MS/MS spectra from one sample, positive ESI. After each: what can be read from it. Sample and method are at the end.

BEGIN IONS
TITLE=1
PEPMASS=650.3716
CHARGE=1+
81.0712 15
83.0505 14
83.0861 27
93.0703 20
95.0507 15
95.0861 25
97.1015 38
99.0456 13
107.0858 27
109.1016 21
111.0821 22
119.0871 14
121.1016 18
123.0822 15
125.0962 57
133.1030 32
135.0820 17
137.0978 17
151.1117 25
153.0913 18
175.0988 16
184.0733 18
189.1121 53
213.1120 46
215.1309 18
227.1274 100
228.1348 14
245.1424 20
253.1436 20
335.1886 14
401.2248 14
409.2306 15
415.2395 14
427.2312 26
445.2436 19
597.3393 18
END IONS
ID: Best ion formula, uncertain: C31H56NO13+. Eluted at 275 s.
Peaks: 445.2436 C22H37O9+; 427.2312 C22H35O8+; 335.1886 C22H25NO2+•; 253.1436 C14H21O4+; 227.1274 C12H19O4+; 215.1309 C14H17NO+•; 213.1120 C11H17O4+; 189.1121 C9H17O4+; 184.0733 C9H12O4+•; 175.0988 C11H13NO+•; 153.0913 C9H13O2+; 151.1117 C10H15O+; 109.1016 C8H13+; 107.0858 C8H11+; 97.1015 C7H13+; 95.0861 C7H11+; 93.0703 C7H9+; 83.0861 C6H11+

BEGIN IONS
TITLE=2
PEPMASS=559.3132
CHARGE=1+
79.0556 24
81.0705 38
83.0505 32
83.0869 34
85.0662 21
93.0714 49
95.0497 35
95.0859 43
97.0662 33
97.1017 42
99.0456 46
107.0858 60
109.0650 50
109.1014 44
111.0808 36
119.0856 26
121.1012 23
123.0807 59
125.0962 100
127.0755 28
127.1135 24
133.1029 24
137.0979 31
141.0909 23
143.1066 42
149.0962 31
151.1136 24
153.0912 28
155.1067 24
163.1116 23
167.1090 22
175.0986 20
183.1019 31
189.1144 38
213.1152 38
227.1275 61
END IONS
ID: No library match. No confident formula. Small ions: 155.1067 C9H15O2+, 143.1066 C8H15O2+, 127.0755 C7H11O2+, 119.0856 C9H11+, 111.0808 C7H11O+, 109.1014 C8H13+, 109.0650 C7H9O+, 107.0858 C8H11+, 97.1017 C7H13+, 95.0859 C7H11+, 95.0497 C6H7O+, 81.0705 C6H9+. Eluted at 275 s.

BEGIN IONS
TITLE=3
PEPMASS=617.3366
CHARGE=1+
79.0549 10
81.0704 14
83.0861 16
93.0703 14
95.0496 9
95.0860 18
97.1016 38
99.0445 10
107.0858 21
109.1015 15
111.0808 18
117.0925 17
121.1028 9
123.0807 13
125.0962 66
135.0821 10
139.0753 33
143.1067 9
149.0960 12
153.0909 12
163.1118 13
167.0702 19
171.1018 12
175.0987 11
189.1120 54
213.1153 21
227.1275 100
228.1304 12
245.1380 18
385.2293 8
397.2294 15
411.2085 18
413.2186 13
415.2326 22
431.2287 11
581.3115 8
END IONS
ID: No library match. No confident formula. Small ions: 171.1018 C9H15O3+, 163.1118 C11H15O+, 143.1067 C8H15O2+, 111.0808 C7H11O+, 109.1015 C8H13+, 107.0858 C8H11+, 99.0445 C5H7O2+, 97.1016 C7H13+, 95.0860 C7H11+, 95.0496 C6H7O+, 93.0703 C7H9+, 83.0861 C6H11+, 81.0704 C6H9+, 79.0549 C6H7+. Eluted at 271 s.

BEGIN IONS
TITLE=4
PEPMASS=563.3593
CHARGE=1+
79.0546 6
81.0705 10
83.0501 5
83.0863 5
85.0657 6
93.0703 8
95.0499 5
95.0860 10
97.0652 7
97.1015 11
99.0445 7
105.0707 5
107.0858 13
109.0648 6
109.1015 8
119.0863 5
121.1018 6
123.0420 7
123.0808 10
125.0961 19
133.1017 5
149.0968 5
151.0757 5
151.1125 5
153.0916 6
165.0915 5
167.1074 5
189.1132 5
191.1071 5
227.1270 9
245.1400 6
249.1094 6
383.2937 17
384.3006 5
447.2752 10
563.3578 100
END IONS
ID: Best ion formula, uncertain: C32H51O8+. This scan alone may not settle the call. Estimated probability 0.74. Eluted at 273 s.
Peaks: 563.3578 C32H51O8+ precursor; 447.2752 C26H39O6+ loss of C6H12O2; 384.3006 C26H40O2+•; 383.2937 C26H39O2+ loss of C6H12O6; 227.1270 C12H19O4+; 191.1071 C12H15O2+; 167.1074 C10H15O2+; 165.0915 C10H13O2+; 153.0916 C9H13O2+; 151.1125 C10H15O+; 151.0757 C9H11O2+; 119.0863 C9H11+; 109.1015 C8H13+; 109.0648 C7H9O+; 107.0858 C8H11+; 105.0707 C8H9+; 99.0445 C5H7O2+; 97.1015 C7H13+; 97.0652 C6H9O+; 95.0860 C7H11+; 95.0499 C6H7O+; 93.0703 C7H9+; 85.0657 C5H9O+; 83.0863 C6H11+; 83.0501 C5H7O+; 81.0705 C6H9+; 79.0546 C6H7+

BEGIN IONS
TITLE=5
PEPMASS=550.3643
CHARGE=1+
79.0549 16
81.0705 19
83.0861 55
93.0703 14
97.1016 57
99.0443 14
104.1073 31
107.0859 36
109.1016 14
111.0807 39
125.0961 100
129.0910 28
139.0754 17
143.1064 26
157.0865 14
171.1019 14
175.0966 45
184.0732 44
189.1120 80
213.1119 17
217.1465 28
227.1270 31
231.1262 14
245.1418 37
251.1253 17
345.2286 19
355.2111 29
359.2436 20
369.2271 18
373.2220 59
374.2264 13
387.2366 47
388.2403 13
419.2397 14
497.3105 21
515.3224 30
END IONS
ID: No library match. No confident formula. Small ions: 171.1019 C9H15O3+, 157.0865 C8H13O3+, 129.0910 C7H13O2+, 111.0807 C7H11O+, 109.1016 C8H13+, 107.0859 C8H11+, 104.1073 C5H14NO+, 99.0443 C5H7O2+, 97.1016 C7H13+, 93.0703 C7H9+, 83.0861 C6H11+, 81.0705 C6H9+, 79.0549 C6H7+. Possible markers: 104.1073 (choline). Eluted at 272 s.

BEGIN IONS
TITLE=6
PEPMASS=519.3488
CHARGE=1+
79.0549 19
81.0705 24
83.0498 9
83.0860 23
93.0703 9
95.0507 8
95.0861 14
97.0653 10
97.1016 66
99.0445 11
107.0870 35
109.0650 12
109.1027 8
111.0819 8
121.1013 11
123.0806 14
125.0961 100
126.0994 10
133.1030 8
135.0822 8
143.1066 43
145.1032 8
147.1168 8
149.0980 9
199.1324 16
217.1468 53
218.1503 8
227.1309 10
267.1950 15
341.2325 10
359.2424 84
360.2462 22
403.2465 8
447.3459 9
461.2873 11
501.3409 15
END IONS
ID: Best ion formula, uncertain: C27H51O9+. Eluted at 274 s.
Peaks: 501.3409 C27H49O8+ loss of H2O; 403.2465 C24H35O5+ loss of C3H16O4; 359.2424 C19H35O6+ loss of C8H16O3; 341.2325 C19H33O5+ loss of C8H18O4; 267.1950 C16H27O3+; 199.1324 C11H19O3+; 147.1168 C11H15+; 143.1066 C8H15O2+; 109.0650 C7H9O+; 99.0445 C5H7O2+; 97.1016 C7H13+; 97.0653 C6H9O+; 95.0861 C7H11+; 93.0703 C7H9+; 83.0860 C6H11+; 83.0498 C5H7O+; 81.0705 C6H9+; 79.0549 C6H7+

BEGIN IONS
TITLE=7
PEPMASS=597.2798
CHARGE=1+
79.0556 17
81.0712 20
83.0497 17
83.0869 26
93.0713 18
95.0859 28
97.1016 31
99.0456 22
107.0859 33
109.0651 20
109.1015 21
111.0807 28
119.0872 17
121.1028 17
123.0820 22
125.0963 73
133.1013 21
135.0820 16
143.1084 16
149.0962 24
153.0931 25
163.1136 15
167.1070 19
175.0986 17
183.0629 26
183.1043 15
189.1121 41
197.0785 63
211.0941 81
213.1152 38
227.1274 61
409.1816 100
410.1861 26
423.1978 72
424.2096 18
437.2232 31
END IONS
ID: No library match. No confident formula. Small ions: 111.0807 C7H11O+, 109.1015 C8H13+, 109.0651 C7H9O+, 107.0859 C8H11+, 97.1016 C7H13+, 95.0859 C7H11+, 83.0497 C5H7O+. Eluted at 275 s.

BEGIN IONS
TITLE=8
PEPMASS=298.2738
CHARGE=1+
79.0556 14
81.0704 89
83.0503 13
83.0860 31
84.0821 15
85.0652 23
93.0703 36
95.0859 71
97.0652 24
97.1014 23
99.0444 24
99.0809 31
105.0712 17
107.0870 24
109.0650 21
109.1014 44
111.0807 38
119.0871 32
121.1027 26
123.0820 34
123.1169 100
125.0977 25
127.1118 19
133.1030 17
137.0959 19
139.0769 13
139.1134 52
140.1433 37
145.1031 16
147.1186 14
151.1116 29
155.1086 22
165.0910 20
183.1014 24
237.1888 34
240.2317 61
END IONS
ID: The ion is C18H36NO2+. This scan alone may not settle the call. Estimated probability 0.97. Eluted at 271 s.
Peaks: 240.2317 C15H30NO+ loss of C3H6O; 151.1116 C10H15O+ loss of C8H21NO; 140.1433 C9H18N+ loss of C9H18O2; 137.0959 C9H13O+ loss of C9H23NO; 127.1118 C8H15O+ loss of C10H21NO; 123.1169 C9H15+ loss of C9H21NO2; 111.0807 C7H11O+ loss of C11H25NO; 109.1014 C8H13+ loss of C10H23NO2; 109.0650 C7H9O+ loss of C11H27NO; 99.0809 C6H11O+ loss of C12H25NO; 99.0444 C5H7O2+ loss of C13H29N; 97.1014 C7H13+; 97.0652 C6H9O+; 95.0859 C7H11+; 93.0703 C7H9+; 85.0652 C5H9O+; 83.0860 C6H11+; 81.0704 C6H9+

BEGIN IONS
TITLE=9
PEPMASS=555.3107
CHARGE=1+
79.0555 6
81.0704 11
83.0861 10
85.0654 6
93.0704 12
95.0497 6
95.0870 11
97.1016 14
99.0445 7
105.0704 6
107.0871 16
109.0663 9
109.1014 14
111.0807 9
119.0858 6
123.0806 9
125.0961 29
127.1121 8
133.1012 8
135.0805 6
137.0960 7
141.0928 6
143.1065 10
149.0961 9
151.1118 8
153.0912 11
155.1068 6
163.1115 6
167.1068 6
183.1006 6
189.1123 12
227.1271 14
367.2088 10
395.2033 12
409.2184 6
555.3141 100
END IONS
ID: Best ion formula, uncertain: C27H48NaO10+. Eluted at 272 s.
Peaks: 555.3141 C27H48NaO10+ precursor; 409.2184 C20H34NaO7+ loss of C7H14O3; 395.2033 C19H32NaO7+ loss of C8H16O3; 367.2088 C18H32NaO6+ loss of C9H16O4; 227.1271 C12H19O4+; 189.1123 C9H17O4+; 183.1006 C10H15O3+; 167.1068 C10H15O2+; 163.1115 C11H15O+; 155.1068 C9H15O2+; 153.0912 C9H13O2+; 151.1118 C10H15O+; 143.1065 C8H15O2+; 137.0960 C9H13O+; 127.1121 C8H15O+; 119.0858 C9H11+; 111.0807 C7H11O+; 109.1014 C8H13+; 105.0704 C8H9+; 99.0445 C5H7O2+; 97.1016 C7H13+; 95.0497 C6H7O+; 93.0704 C7H9+; 85.0654 C5H9O+; 83.0861 C6H11+; 81.0704 C6H9+

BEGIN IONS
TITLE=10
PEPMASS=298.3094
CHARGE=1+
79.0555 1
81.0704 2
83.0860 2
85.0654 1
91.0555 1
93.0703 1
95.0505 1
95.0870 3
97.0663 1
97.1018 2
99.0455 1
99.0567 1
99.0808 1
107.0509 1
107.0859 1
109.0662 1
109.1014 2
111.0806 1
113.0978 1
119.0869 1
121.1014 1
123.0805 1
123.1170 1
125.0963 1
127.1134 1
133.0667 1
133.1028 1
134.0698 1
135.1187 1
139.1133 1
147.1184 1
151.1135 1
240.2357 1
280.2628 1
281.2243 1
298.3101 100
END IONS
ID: The ion is C19H40NO+. Eluted at 275 s.

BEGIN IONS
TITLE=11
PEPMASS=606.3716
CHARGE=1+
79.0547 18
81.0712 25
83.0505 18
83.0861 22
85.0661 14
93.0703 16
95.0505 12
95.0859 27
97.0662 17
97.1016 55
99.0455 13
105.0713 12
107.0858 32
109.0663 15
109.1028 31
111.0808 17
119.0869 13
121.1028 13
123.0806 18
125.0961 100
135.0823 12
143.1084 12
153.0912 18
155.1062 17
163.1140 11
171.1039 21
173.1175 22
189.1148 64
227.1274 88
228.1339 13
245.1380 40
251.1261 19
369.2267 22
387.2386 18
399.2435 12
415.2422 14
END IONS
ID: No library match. No confident formula. Small ions: 173.1175 C9H17O3+, 111.0808 C7H11O+, 107.0858 C8H11+, 97.1016 C7H13+, 95.0859 C7H11+, 93.0703 C7H9+, 83.0861 C6H11+, 79.0547 C6H7+. Eluted at 274 s.

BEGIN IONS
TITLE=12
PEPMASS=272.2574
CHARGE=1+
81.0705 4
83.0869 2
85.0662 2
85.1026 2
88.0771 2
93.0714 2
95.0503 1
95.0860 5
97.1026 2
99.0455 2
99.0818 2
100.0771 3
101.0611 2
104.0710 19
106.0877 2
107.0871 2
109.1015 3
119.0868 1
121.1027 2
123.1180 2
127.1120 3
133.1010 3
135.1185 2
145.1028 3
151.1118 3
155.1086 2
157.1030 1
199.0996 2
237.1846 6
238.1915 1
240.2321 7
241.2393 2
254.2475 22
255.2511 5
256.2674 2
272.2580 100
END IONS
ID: Best ion formula, uncertain: C16H34NO2+. Estimated probability 0.80. Eluted at 273 s.
Peaks: 272.2580 C16H34NO2+ precursor; 254.2475 C16H32NO+ loss of H2O; 240.2321 C15H30NO+ loss of CH4O; 127.1120 C8H15O+ loss of C8H19NO; 109.1015 C8H13+ loss of C8H21NO2; 104.0710 C4H10NO2+ loss of C12H24; 95.0860 C7H11+ loss of C9H23NO2; 81.0705 C6H9+ loss of C10H25NO2

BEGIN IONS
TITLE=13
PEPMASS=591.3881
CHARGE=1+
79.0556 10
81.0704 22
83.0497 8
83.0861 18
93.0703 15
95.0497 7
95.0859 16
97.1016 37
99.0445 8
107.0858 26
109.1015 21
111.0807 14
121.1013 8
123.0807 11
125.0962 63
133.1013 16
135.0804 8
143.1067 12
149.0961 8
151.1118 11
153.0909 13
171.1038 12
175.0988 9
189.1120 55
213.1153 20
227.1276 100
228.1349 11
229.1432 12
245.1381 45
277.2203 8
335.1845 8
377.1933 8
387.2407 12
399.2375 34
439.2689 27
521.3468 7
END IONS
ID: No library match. No confident formula. Small ions: 151.1118 C10H15O+, 143.1067 C8H15O2+, 111.0807 C7H11O+, 109.1015 C8H13+, 107.0858 C8H11+, 99.0445 C5H7O2+, 97.1016 C7H13+, 95.0859 C7H11+, 95.0497 C6H7O+, 93.0703 C7H9+, 83.0861 C6H11+, 83.0497 C5H7O+, 81.0704 C6H9+. Eluted at 272 s.

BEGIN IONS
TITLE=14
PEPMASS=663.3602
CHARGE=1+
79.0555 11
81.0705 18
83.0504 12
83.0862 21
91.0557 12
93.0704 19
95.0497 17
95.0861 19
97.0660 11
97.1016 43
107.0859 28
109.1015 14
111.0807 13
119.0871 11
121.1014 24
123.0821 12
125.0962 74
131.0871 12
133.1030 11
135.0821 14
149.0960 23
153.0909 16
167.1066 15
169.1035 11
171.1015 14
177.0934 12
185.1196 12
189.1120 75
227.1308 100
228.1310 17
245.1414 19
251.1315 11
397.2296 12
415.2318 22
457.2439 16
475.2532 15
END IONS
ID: Likely formula C32H54O14 ([M+H]+, ion C32H55O14+). Estimated probability 0.88. Eluted at 272 s.
Peaks: 475.2532 C23H39O10+ loss of C9H16O4; 457.2439 C23H37O9+; 415.2318 C21H35O8+; 189.1120 C9H17O4+; 171.1015 C9H15O3+; 167.1066 C10H15O2+; 153.0909 C9H13O2+; 111.0807 C7H11O+; 109.1015 C8H13+; 107.0859 C8H11+; 97.1016 C7H13+; 95.0861 C7H11+; 95.0497 C6H7O+; 93.0704 C7H9+; 83.0862 C6H11+; 81.0705 C6H9+

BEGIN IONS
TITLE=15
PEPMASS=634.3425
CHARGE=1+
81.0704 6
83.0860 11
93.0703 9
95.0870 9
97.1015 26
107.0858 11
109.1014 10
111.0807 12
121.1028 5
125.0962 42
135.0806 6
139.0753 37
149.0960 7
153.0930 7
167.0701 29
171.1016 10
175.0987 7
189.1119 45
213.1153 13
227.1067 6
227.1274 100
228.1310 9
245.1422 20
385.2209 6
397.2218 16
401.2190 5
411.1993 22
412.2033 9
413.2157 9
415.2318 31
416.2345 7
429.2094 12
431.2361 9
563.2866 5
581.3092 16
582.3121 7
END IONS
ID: Best ion formula, uncertain: C30H52NO13+. Estimated probability 0.69. Eluted at 271 s.
Peaks: 563.2866 C30H43O10+ loss of H9NO3; 415.2318 C21H35O8+; 413.2157 C21H33O8+; 411.1993 C21H31O8+; 401.2190 C20H33O8+; 397.2218 C21H33O7+; 385.2209 C20H33O7+; 245.1422 C15H19NO2+•; 227.1274 C12H19O4+; 227.1067 C15H15O2+; 213.1153 C14H15NO+•; 189.1119 C9H17O4+; 171.1016 C9H15O3+; 167.0701 C9H11O3+; 139.0753 C8H11O2+; 111.0807 C7H11O+; 109.1014 C8H13+; 107.0858 C8H11+; 97.1015 C7H13+; 93.0703 C7H9+; 83.0860 C6H11+; 81.0704 C6H9+

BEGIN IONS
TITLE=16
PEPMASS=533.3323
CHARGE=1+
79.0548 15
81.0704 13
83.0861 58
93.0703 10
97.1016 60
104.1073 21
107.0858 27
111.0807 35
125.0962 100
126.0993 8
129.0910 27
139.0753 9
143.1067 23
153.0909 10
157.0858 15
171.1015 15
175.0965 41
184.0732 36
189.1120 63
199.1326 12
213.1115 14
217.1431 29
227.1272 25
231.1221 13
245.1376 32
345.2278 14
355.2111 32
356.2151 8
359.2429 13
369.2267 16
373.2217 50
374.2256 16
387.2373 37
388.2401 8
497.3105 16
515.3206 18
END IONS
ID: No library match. Ranked ion formulas (unconfirmed): C28H45N4O6+, score 0.13. Mass differences fit H2O to 515.3206, 2 H2O to 497.3105. Small ions: 143.1067 C8H15O2+, 129.0910 C7H13O2+, 111.0807 C7H11O+, 107.0858 C8H11+, 104.1073 C5H14NO+, 97.1016 C7H13+, 93.0703 C7H9+, 83.0861 C6H11+, 81.0704 C6H9+, 79.0548 C6H7+. Possible markers: 104.1073 (choline). Eluted at 271 s.

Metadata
Listed for the study as a whole: Homo sapiens, environmental samples
Acquired on: Orbitrap (Q-Exactive)
Preparation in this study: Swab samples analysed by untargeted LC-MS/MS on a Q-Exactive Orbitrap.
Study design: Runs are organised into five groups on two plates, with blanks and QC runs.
This injection: material: swab
